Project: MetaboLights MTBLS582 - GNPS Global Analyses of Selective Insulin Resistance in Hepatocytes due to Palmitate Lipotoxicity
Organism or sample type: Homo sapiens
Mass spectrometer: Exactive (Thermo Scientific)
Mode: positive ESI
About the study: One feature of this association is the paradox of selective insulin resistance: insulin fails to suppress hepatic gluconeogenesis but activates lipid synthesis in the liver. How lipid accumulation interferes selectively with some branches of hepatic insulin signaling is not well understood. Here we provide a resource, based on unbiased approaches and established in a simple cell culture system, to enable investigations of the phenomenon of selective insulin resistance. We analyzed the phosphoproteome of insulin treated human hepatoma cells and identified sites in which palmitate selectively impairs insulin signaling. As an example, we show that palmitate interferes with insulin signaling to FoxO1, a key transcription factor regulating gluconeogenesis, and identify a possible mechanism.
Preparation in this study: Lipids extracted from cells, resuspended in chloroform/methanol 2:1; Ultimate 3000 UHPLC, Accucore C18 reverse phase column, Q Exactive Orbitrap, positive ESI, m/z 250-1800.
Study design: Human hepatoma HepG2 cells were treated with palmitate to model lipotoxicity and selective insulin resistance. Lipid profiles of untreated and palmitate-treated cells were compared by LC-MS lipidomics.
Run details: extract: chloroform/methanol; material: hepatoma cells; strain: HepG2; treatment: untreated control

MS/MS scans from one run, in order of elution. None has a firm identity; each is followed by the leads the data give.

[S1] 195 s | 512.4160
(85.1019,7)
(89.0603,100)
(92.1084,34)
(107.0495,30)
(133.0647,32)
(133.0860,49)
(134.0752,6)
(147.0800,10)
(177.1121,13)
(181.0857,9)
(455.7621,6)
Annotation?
Best ion formula, uncertain: C26H58NO8+. This spectrum alone may not be enough to confirm it.
Peak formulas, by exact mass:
m/z 85.1019 C6H13+
m/z 89.0603 C4H9O2+
m/z 107.0495 C7H7O+
m/z 133.0647 C9H9O+
m/z 133.0860 C6H13O3+
m/z 147.0800 C10H11O+
m/z 177.1121 C8H17O4+
m/z 181.0857 C10H13O3+
Chance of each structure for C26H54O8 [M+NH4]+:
0.45 Dodecylheptaglycol, CCCCCCCCCCCCOCCOCCOCCOCCOCCOCCOCCO
0.55 none of these

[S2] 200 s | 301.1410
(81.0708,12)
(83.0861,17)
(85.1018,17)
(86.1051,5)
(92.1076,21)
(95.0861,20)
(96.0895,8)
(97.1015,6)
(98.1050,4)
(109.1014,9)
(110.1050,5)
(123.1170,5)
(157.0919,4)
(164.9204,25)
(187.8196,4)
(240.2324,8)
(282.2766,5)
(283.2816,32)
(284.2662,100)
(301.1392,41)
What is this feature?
Low-mass fragments fit 109.1014 C8H13+, 97.1015 C7H13+, 95.0861 C7H11+, 85.1018 C6H13+, 83.0861 C6H11+.

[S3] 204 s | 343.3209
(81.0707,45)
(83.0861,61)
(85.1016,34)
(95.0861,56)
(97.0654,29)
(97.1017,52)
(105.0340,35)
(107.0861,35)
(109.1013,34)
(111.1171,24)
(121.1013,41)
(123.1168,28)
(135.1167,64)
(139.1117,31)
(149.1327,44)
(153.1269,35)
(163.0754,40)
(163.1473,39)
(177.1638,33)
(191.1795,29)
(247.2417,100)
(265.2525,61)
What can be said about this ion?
C21H43O3+; most likely C21H42O3 as [M+H]+. No structure assigned. Class: Fatty Acyls.
Peak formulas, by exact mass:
m/z 81.0707 C6H9+
m/z 83.0861 C6H11+
m/z 85.1016 C6H13+
m/z 95.0861 C7H11+
m/z 97.0654 C6H9O+
m/z 97.1017 C7H13+
m/z 107.0861 C8H11+
m/z 109.1013 C8H13+
m/z 111.1171 C8H15+
m/z 121.1013 C9H13+
m/z 123.1168 C9H15+
m/z 135.1167 C10H15+
m/z 139.1117 C9H15O+
m/z 149.1327 C11H17+
m/z 177.1638 C13H21+

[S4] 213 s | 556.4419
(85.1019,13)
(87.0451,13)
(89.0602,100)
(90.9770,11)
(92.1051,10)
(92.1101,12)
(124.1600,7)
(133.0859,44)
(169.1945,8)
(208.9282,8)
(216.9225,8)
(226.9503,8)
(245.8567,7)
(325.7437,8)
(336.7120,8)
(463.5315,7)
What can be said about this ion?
[M+NH4]+ of C28H58O9; a weak lead is Octaethylene glycol monododecyl ether, CCCCCCCCCCCCOCCOCCOCCOCCOCCOCCOCCOCCO or something close to it. Class: Organooxygen compounds.
Peak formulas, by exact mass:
m/z 85.1019 C6H13+
m/z 87.0451 C4H7O2+
m/z 89.0602 C4H9O2+
m/z 133.0859 C6H13O3+
Chance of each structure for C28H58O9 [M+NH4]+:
0.52 Octaethylene glycol monododecyl ether, CCCCCCCCCCCCOCCOCCOCCOCCOCCOCCOCCOCCO
0.48 none of these

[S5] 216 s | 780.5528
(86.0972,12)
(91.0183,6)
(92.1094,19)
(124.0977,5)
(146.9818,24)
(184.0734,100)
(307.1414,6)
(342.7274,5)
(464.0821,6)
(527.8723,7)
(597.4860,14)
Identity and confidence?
Best ion formula, uncertain: C44H79NO8P+. This spectrum alone may not be enough to confirm it.
Peak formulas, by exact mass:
m/z 86.0972 C5H12N+
m/z 184.0734 C5H15NO4P+
m/z 597.4860 C32H70O7P+

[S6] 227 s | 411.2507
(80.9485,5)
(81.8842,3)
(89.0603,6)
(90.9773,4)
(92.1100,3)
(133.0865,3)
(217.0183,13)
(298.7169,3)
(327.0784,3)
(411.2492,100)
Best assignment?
Low-mass fragments fit 133.0865 C6H13O3+, 89.0603 C4H9O2+. Possible markers: 133.0865 (polyethylene glycol unit), 89.0603 (polyethylene glycol unit).

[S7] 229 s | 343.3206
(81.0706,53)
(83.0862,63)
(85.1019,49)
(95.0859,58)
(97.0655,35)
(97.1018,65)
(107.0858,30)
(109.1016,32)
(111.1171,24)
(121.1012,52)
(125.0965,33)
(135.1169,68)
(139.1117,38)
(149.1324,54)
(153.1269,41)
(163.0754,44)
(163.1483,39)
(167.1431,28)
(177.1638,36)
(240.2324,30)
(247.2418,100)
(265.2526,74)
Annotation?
C21H43O3+; most likely C21H42O3 as [M+H]+. No structure assigned. Class: Fatty Acyls.
Peak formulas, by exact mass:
m/z 81.0706 C6H9+
m/z 83.0862 C6H11+
m/z 85.1019 C6H13+
m/z 95.0859 C7H11+
m/z 97.0655 C6H9O+
m/z 97.1018 C7H13+
m/z 107.0858 C8H11+
m/z 109.1016 C8H13+
m/z 111.1171 C8H15+
m/z 121.1012 C9H13+
m/z 125.0965 C8H13O+
m/z 135.1169 C10H15+
m/z 139.1117 C9H15O+
m/z 149.1324 C11H17+
m/z 163.1483 C12H19+
m/z 167.1431 C11H19O+
m/z 177.1638 C13H21+
m/z 265.2526 C18H33O+ (C3H10O2 lost)

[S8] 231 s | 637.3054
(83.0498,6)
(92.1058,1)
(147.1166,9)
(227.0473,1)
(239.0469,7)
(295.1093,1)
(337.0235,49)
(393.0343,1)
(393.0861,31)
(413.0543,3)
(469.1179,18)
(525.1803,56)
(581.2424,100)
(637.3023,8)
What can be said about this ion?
Best ion formula, uncertain: C33H51O8P2+.
